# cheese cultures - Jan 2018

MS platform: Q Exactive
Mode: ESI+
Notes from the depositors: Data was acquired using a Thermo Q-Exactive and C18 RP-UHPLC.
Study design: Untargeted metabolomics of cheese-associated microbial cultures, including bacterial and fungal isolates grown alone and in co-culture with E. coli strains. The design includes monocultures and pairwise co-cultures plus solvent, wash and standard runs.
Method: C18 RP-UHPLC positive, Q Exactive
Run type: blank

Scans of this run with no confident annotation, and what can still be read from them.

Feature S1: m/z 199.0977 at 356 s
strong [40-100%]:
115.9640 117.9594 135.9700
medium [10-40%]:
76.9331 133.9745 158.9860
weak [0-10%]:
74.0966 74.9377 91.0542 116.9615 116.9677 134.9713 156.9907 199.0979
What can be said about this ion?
Tentative composition C10H15O4+. This spectrum alone may not be enough to confirm it. Much of the strong signal is not assigned to this ion.

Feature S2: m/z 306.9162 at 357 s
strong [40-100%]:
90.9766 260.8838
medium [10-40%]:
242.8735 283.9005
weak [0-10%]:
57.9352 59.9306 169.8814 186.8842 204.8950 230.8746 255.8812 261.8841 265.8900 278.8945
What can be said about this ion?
Likely inorganic or metal-containing ion.

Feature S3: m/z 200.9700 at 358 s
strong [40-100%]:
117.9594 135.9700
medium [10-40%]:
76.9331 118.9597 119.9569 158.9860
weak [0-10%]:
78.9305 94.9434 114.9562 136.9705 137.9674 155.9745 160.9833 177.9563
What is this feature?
Likely inorganic or metal-containing ion.

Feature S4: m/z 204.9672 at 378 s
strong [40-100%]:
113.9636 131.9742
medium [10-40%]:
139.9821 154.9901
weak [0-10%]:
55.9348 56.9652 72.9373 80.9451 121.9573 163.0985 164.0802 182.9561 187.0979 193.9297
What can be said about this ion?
Likely inorganic or metal-containing ion.

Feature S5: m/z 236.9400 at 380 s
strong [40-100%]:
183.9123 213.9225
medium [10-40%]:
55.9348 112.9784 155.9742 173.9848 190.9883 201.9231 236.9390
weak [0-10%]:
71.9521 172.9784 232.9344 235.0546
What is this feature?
Likely inorganic or metal-containing ion.

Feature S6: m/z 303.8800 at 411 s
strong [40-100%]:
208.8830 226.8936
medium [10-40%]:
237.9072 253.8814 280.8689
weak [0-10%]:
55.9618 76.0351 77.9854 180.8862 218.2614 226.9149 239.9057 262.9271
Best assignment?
Likely inorganic or metal-containing ion.

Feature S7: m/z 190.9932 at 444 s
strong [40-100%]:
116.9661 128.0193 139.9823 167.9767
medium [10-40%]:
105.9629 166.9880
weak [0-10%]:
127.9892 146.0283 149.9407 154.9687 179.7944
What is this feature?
Likely inorganic or metal-containing ion.

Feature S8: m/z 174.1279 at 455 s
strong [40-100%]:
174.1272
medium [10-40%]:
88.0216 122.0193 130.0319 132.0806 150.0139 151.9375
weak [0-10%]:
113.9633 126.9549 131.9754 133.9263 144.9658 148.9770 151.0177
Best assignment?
Tentative composition C12H16N+. This spectrum alone may not be enough to confirm it.

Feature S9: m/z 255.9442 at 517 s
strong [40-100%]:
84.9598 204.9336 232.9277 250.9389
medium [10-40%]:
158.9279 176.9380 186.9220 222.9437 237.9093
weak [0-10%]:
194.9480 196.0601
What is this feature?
Likely inorganic or metal-containing ion.

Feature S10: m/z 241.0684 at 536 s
strong [40-100%]:
181.0471 [C7H10NaO4+ loss of C2H4O2] 241.0679 [C9H14NaO6+ precursor]
medium [10-40%]:
84.9597 159.0654 [C7H11O4+ loss of C2H3NaO2]
weak [0-10%]:
83.0273 83.0322 143.1529 159.9682 176.9380
What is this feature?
Likely triacetin, CC(=O)OCC(COC(C)=O)OC(C)=O (C9H14O6, [M+Na]+). Likely class: Glycerolipids. This scan alone may not settle the call.
Possible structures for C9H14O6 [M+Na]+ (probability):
- triacetin, CC(=O)OCC(COC(C)=O)OC(C)=O (84%)
- other (16%)

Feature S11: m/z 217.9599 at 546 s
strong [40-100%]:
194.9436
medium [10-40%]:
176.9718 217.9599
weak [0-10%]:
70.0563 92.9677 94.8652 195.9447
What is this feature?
Likely inorganic or metal-containing ion.

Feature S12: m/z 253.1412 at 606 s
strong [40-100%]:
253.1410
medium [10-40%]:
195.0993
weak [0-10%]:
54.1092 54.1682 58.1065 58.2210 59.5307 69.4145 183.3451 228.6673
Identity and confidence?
Composition C12H22NaO4+; not identified further. This scan alone may not settle the call.

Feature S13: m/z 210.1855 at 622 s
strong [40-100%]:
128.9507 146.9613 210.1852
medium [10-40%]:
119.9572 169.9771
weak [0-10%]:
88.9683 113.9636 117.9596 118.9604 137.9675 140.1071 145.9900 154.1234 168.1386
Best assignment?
Likely inorganic or metal-containing ion.

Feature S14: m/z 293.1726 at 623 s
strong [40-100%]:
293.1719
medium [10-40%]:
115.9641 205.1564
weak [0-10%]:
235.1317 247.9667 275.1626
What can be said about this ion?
Likely formula C15H26O4 ([M+Na]+, ion C15H26NaO4+).

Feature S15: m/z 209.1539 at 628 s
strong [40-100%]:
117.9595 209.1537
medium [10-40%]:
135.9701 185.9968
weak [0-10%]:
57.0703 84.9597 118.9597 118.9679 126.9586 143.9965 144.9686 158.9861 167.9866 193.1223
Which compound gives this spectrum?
Tentative composition C13H21O2+. This spectrum alone may not be enough to confirm it. Much of the strong signal is not assigned to this ion.

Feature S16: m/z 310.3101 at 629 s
strong [40-100%]:
209.1173 237.1120 268.2997 [C18H38N+ loss of C2H2O] 310.3093 [C20H40NO+ precursor]
medium [10-40%]:
57.0703 [C4H9+] 60.0448 [C2H6NO+] 69.0702 [C5H9+] 71.0858 [C5H11+] 83.0857 [C6H11+] 85.1013 [C6H13+] 97.1011 [C7H13+]
weak [0-10%]:
111.1171 [C8H15+ loss of C12H25NO] 255.1222 293.1742
Annotation?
Likely formula C20H39NO ([M+H]+, ion C20H40NO+).

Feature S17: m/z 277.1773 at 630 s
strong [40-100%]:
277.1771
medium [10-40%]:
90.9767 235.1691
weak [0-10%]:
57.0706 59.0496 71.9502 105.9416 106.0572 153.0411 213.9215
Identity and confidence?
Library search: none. No confident formula.

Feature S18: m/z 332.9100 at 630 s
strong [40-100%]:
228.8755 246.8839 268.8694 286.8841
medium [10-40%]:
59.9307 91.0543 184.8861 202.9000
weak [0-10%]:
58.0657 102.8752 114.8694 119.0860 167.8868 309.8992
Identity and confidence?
Likely inorganic or metal-containing ion.

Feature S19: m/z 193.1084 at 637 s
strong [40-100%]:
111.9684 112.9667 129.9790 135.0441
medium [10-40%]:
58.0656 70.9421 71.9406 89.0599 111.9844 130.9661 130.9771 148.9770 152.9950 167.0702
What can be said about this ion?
Tentative composition C9H13N4O+. Another ion of the same compound would help confirm this. Much of the strong signal is not assigned to this ion.

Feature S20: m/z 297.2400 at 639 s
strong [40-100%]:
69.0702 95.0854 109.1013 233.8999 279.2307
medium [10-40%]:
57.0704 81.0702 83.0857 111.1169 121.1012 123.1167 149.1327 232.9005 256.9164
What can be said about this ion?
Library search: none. No confident formula.

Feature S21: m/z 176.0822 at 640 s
strong [40-100%]:
176.0818 [C9H10N3O+ precursor]
medium [10-40%]:
134.0713 [C7H8N3+ loss of C2H2O] 153.9370
weak [0-10%]:
135.0552 [C7H7N2O+ loss of C2H3N] 135.0661 135.0918 135.9266 136.0216 136.0506 [C6H6N3O+ loss of C3H4] 136.0871 136.0998 148.0866 [C8H10N3+ loss of CO] 158.0712 [C9H8N3+ loss of H2O] 159.0668
Which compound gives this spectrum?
Tentative composition C9H10N3O+.

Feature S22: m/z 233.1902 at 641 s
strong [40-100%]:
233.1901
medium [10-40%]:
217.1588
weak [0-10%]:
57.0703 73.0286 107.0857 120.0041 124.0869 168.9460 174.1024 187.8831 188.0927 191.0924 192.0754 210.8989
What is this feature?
Tentative composition C16H25O+.

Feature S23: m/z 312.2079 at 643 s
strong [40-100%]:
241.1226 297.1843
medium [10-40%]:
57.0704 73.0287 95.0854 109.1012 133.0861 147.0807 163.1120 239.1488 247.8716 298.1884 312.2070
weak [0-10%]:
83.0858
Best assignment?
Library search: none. No confident formula.

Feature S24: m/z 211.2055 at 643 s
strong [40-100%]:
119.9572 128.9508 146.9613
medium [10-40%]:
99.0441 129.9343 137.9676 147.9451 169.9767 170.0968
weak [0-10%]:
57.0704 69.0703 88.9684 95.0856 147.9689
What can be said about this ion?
Tentative composition C14H27O+. Another ion of the same compound would help confirm this. Much of the strong signal is not assigned to this ion.

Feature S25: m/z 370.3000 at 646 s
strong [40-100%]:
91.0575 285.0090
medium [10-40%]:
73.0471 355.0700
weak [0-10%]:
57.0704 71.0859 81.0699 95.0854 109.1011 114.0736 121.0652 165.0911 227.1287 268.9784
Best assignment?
Likely siloxane background ion.

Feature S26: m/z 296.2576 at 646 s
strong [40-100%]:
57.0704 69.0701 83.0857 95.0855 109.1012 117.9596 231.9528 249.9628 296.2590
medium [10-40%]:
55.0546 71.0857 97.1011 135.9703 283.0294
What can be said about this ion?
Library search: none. No confident formula.

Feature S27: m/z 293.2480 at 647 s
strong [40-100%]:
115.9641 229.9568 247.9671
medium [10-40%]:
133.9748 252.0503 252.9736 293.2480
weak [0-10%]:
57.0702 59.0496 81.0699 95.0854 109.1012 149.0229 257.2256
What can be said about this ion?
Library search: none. No confident formula.

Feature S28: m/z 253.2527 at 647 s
strong [40-100%]:
57.0703 [C4H9+ loss of C13H24O] 69.0701 [C5H9+ loss of C12H24O] 85.0284 95.0856 [C7H11+ loss of C10H22O] 97.1011 [C7H13+ loss of C10H20O] 99.0441 109.1012 [C8H13+ loss of C9H20O]
medium [10-40%]:
71.0858 [C5H11+ loss of C12H22O] 81.0701 [C6H9+ loss of C11H24O] 83.0856 [C6H11+ loss of C11H22O] 113.0596 115.9640 123.1165 [C9H15+ loss of C8H18O] 235.2052
What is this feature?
Likely formula C17H32O ([M+H]+, ion C17H33O+).

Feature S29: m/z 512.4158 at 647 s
strong [40-100%]:
89.0597 [C4H9O2+] 133.0858 [C6H13O3+]
medium [10-40%]:
57.0703 [C4H9+] 71.0859 [C5H11+] 85.1013 [C6H13+] 327.2024 [C14H31O8+ loss of C12H27N]
weak [0-10%]:
73.0651 [C4H9O+] 177.1119 [C8H17O4+] 488.8823
Annotation?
[M+NH4]+ of C26H54O8; a weak lead is Dodecylheptaglycol, CCCCCCCCCCCCOCCOCCOCCOCCOCCOCCOCCO or something close to it. Likely class: Organooxygen compounds.
Possible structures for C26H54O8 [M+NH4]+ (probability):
- Dodecylheptaglycol, CCCCCCCCCCCCOCCOCCOCCOCCOCCOCCOCCO (53%)
- other (47%)
